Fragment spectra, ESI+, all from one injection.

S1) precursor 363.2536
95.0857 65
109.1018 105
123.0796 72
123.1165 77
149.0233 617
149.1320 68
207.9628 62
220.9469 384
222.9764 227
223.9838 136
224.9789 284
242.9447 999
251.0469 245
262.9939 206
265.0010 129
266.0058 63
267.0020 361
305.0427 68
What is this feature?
Best ion formula, uncertain: C22H35O4+. Much of the strong signal is not assigned to this ion. RT 84.1 min.

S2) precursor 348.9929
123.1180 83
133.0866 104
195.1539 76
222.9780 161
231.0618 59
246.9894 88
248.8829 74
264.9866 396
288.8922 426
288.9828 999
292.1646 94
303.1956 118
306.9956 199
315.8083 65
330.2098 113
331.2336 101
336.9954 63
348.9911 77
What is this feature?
Reads as inorganic or metal-containing ion. Estimated probability 0.80. RT 84.1 min.

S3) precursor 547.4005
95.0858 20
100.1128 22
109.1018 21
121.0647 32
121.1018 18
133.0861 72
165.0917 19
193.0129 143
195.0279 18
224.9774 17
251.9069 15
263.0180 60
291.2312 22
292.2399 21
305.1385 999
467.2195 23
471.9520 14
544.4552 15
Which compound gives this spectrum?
C33H55O6+; most likely C33H54O6 as [M+H]+. No structure assigned. Estimated probability 0.96. RT 84.3 min.
Peak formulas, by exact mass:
- m/z 193.0129 C9H5O5+
- m/z 305.1385 C17H21O5+
Chance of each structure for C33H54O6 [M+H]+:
- Tris(2-ethylhexyl)trimellitate, CCCCC(CC)COC(=O)c1ccc(C(=O)OCC(CC)CCCC)c(C(=O)OCC(CC)CCCC)c1 (25%)
- trioctyl benzene-1,2,4-tricarboxylate, CCCCCCCCOC(=O)c1ccc(C(=O)OCCCCCCCC)c(C(=O)OCCCCCCCC)c1 (19%)
- tris(6-methylheptyl) benzene-1,2,4-tricarboxylate, CC(C)CCCCCOC(=O)c1ccc(C(=O)OCCCCCC(C)C)c(C(=O)OCCCCCC(C)C)c1 (5%)
- none of these (51%)

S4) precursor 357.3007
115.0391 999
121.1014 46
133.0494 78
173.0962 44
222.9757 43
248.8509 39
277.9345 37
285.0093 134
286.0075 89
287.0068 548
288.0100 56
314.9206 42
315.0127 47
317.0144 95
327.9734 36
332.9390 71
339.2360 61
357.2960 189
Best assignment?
C21H41O4+; most likely C21H40O4 as [M+H]+. No structure assigned. Estimated probability 0.80. RT 84.5 min.
Peak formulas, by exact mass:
- m/z 115.0391 C5H7O3+
- m/z 121.1014 C9H13+
- m/z 133.0494 C5H9O4+
- m/z 357.2960 C21H41O4+ precursor
Chance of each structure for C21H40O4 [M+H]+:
- 5-hexadecoxy-5-oxopentanoic acid, CCCCCCCCCCCCCCCCOC(=O)CCCC(=O)O (13%)
- bis(2-ethylhexyl) pentanedioate, CCCCC(CC)COC(=O)CCCC(=O)OCC(CC)CCCC (7%)
- none of these (80%)

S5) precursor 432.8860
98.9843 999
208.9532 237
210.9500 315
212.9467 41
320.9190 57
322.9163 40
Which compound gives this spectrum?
Reads as inorganic or metal-containing ion. Estimated probability 0.80. RT 84.5 min.

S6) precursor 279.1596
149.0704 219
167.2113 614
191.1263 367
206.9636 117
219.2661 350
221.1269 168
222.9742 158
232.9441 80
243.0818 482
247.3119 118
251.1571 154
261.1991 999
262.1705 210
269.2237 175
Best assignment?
Composition C16H23O4+; not identified further. This scan alone may not settle the call. RT 84.6 min.

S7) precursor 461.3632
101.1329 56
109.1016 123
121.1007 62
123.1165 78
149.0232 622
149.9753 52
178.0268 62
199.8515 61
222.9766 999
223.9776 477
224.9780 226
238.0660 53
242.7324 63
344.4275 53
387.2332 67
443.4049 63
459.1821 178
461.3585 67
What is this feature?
By mass alone: 123.1165 C9H15+, 121.1007 C9H13+, 109.1016 C8H13+, 101.1329 C7H17+. No confident formula. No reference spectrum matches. RT 84.6 min.

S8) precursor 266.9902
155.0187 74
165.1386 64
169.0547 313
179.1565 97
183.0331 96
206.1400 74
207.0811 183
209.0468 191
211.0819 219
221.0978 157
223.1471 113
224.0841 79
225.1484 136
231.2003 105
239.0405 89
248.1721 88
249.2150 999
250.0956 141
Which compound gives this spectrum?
Reads as inorganic or metal-containing ion. This scan alone may not settle the call. Estimated probability 0.78. RT 84.7 min.

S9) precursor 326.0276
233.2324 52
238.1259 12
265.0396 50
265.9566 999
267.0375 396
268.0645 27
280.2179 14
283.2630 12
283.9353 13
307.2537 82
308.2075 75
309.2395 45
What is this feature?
Reads as inorganic or metal-containing ion. This scan alone may not settle the call. Estimated probability 0.78. RT 84.7 min.

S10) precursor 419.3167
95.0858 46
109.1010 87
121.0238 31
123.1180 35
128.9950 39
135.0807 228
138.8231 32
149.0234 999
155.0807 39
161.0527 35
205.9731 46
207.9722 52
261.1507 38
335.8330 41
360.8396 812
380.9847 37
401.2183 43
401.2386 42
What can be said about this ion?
C26H43O4+; most likely C26H42O4 as [M+H]+. No structure assigned. Estimated probability 0.84. RT 84.8 min.
Peak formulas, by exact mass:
- m/z 95.0858 C7H11+
- m/z 109.1010 C8H13+
- m/z 135.0807 C9H11O+
- m/z 149.0234 C8H5O3+
Chance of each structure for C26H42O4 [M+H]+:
- Diisononyl phthalate, CC(C)CCCCCCOC(=O)c1ccccc1C(=O)OCCCCCCC(C)C (30%)
- Octyl decyl phthalate, CCCCCCCCCCOC(=O)c1ccccc1C(=O)OCCCCCCCC (4%)
- none of these (66%)

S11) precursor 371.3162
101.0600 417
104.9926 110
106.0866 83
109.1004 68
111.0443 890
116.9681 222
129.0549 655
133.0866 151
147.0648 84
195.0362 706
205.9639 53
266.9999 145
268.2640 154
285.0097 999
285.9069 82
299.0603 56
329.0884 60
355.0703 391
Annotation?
Composition C22H43O4+; not identified further. RT 84.9 min.

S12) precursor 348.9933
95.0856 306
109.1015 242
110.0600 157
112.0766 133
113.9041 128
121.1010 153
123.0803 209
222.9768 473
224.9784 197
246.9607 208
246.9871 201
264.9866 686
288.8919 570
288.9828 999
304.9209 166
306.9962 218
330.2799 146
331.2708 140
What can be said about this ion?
Reads as inorganic or metal-containing ion. Estimated probability 0.80. RT 85.2 min.

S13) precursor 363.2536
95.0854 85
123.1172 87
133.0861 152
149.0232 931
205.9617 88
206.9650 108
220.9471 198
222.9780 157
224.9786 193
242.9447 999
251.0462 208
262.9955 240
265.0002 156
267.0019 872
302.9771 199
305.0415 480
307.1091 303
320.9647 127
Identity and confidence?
Best ion formula, uncertain: C22H35O4+. Much of the strong signal is not assigned to this ion. RT 85.2 min.

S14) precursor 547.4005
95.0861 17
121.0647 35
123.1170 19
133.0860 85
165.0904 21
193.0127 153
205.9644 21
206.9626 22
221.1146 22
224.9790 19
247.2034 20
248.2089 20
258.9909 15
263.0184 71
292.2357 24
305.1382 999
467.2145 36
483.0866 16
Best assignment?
C33H55O6+; most likely C33H54O6 as [M+H]+. No structure assigned. Estimated probability 0.96. RT 85.4 min.
Peak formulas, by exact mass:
- m/z 193.0127 C9H5O5+
- m/z 305.1382 C17H21O5+
Chance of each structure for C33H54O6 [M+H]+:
- Tris(2-ethylhexyl)trimellitate, CCCCC(CC)COC(=O)c1ccc(C(=O)OCC(CC)CCCC)c(C(=O)OCC(CC)CCCC)c1 (25%)
- trioctyl benzene-1,2,4-tricarboxylate, CCCCCCCCOC(=O)c1ccc(C(=O)OCCCCCCCC)c(C(=O)OCCCCCCCC)c1 (19%)
- tris(6-methylheptyl) benzene-1,2,4-tricarboxylate, CC(C)CCCCCOC(=O)c1ccc(C(=O)OCCCCCC(C)C)c(C(=O)OCCCCCC(C)C)c1 (5%)
- none of these (51%)

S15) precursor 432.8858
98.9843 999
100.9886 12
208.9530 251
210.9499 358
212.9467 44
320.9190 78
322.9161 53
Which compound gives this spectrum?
Reads as inorganic or metal-containing ion. Estimated probability 0.80. RT 85.6 min.

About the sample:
Source: Homo sapiens
Instrument: LTQ Orbitrap Velos
Study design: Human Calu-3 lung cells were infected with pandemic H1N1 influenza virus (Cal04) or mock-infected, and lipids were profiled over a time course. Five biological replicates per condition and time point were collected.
Treatment: mock infection
Method: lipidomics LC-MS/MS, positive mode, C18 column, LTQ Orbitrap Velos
Time: 24 h
Strain: Calu-3
Material: cultured lung cells, lipid extract
Extract: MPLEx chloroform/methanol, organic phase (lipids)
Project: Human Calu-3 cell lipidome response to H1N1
